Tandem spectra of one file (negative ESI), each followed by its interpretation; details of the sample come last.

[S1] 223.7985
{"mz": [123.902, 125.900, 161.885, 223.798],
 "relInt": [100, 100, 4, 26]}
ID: Likely inorganic or metal-containing ion. Elutes at 18.2 min. CE 77.

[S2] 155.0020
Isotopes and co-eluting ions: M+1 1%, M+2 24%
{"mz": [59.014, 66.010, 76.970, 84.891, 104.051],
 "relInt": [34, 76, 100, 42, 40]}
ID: Ion formula C3H7O5S-; adduct and structure open. This scan alone may not settle the call. Elutes at 18.2 min. CE 77.

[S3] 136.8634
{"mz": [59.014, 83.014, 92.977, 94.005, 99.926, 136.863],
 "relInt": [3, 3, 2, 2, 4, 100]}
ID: Likely inorganic or metal-containing ion. This scan alone may not settle the call. Elutes at 18.2 min. CE 77.

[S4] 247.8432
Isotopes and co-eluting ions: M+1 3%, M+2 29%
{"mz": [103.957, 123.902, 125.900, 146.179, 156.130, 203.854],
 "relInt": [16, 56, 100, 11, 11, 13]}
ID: Likely inorganic or metal-containing ion. Elutes at 18.2 min. CE 77.

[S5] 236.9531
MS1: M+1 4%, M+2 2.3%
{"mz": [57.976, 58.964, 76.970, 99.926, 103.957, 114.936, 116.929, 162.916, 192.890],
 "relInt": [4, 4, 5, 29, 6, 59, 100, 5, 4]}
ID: Likely inorganic or metal-containing ion. This scan alone may not settle the call. Elutes at 18.2 min. CE 77.

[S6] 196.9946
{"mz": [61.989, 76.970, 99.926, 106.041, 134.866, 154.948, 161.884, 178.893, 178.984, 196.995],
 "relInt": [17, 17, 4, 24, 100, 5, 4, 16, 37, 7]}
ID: Likely inorganic or metal-containing ion. The spectrum may be mixed. Elutes at 18.2 min. CE 77.

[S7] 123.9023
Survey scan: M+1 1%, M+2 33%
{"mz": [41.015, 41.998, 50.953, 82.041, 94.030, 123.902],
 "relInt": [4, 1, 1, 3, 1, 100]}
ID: Not annotated. Elutes at 18.2 min. CE 77.

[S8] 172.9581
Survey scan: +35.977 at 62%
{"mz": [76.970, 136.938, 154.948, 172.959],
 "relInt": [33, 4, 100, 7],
 "assignment": ["CHO2S- loss of CH4O3S", "", "C2H3O4S2- loss of H2O", "C2H5O5S2- (precursor)"]}
ID: Ion formula probably C2H5O5S2-. This scan alone may not settle the call. Elutes at 18.2 min. CE 77.

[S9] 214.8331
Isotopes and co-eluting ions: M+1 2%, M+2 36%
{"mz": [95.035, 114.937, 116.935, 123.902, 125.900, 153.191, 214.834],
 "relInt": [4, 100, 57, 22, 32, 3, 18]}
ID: Likely inorganic or metal-containing ion. Elutes at 18.2 min. CE 77.

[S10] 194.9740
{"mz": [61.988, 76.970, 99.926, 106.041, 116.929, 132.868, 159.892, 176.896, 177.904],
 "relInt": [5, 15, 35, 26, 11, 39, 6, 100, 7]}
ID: Likely inorganic or metal-containing ion. The spectrum may be mixed. Elutes at 18.2 min. CE 77.

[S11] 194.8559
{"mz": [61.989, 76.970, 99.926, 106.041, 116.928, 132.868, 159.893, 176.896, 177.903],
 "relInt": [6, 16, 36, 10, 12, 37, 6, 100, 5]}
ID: Likely inorganic or metal-containing ion. The spectrum may be mixed. Elutes at 18.2 min. CE 77.

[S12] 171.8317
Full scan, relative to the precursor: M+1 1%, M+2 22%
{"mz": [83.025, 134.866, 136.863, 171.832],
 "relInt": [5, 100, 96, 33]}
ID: Likely inorganic or metal-containing ion. This scan alone may not settle the call. Elutes at 18.2 min. CE 77.

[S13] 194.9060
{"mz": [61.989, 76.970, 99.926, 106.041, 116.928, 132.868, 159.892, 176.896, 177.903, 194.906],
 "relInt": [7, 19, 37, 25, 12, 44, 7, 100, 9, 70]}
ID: Likely inorganic or metal-containing ion. Elutes at 18.2 min. CE 77.

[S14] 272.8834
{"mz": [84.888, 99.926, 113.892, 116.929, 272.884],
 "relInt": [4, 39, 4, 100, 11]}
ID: Likely inorganic or metal-containing ion. Elutes at 18.2 min. CE 77.

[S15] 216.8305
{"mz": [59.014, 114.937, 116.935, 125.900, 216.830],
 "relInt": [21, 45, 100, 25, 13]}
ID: Likely inorganic or metal-containing ion. Elutes at 18.2 min. CE 77.

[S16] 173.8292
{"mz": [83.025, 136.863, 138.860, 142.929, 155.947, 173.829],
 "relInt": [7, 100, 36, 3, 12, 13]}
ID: Likely inorganic or metal-containing ion. Elutes at 18.2 min. CE 77.

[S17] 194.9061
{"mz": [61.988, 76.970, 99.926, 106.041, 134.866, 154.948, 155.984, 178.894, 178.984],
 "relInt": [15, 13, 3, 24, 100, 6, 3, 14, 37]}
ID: Likely inorganic or metal-containing ion. Elutes at 18.2 min. CE 77.

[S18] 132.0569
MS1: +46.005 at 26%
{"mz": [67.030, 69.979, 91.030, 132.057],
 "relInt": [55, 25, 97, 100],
 "assignment": ["C3H3N2- loss of C4H3N", "", "C5H3N2- loss of C2H3N", "C7H6N3- (precursor)"]}
ID: C7H6N3-; most likely C7H7N3 as [M-H]-. No structure assigned. Elutes at 18.3 min. CE 77.

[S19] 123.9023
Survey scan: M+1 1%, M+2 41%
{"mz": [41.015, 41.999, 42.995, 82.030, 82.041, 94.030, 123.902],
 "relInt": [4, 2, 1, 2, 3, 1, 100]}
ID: Unknown. Elutes at 18.3 min. CE 77.

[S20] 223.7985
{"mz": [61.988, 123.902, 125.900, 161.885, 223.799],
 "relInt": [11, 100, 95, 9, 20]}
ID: Likely inorganic or metal-containing ion. Elutes at 18.3 min. CE 77.

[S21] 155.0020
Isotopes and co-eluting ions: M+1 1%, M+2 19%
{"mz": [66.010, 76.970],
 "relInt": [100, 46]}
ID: Ion formula C3H7O5S-; adduct and structure open. This scan alone may not settle the call. Elutes at 18.3 min. CE 77.

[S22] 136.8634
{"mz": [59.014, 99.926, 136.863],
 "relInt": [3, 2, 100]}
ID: Likely inorganic or metal-containing ion. This scan alone may not settle the call. Elutes at 18.3 min. CE 77.

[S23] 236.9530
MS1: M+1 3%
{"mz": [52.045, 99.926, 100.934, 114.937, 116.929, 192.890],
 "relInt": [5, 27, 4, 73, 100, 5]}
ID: Likely inorganic or metal-containing ion. This scan alone may not settle the call. Elutes at 18.3 min. CE 77.

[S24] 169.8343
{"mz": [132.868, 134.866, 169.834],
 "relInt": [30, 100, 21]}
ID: Likely inorganic or metal-containing ion. This scan alone may not settle the call. Elutes at 18.3 min. CE 77.

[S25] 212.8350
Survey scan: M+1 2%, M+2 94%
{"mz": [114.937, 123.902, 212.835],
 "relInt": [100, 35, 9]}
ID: Likely inorganic or metal-containing ion. This scan alone may not settle the call. Elutes at 18.3 min. CE 77.

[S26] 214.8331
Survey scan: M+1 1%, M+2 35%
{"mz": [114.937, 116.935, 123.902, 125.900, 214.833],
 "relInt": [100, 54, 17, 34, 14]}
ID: Likely inorganic or metal-containing ion. Elutes at 18.3 min. CE 77.

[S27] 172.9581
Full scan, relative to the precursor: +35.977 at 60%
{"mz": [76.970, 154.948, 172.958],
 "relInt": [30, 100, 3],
 "assignment": ["CHO2S- loss of CH4O3S", "C2H3O4S2- loss of H2O", "C2H5O5S2- (precursor)"]}
ID: Ion formula probably C2H5O5S2-. This scan alone may not settle the call. Elutes at 18.3 min. CE 77.

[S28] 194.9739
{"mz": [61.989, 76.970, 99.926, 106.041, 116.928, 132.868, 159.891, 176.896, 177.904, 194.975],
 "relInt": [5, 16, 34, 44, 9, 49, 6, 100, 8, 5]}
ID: Likely inorganic or metal-containing ion. The spectrum may be mixed. Elutes at 18.3 min. CE 77.

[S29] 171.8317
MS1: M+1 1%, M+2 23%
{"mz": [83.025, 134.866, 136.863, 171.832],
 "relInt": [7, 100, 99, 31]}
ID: Likely inorganic or metal-containing ion. This scan alone may not settle the call. Elutes at 18.3 min. CE 77.

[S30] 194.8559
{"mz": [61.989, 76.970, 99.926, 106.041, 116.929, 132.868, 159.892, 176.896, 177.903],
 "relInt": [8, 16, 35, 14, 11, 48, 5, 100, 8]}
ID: Likely inorganic or metal-containing ion. The spectrum may be mixed. Elutes at 18.3 min. CE 77.

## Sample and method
Instrument: Thermo Orbitrap Exploris 240
Sample: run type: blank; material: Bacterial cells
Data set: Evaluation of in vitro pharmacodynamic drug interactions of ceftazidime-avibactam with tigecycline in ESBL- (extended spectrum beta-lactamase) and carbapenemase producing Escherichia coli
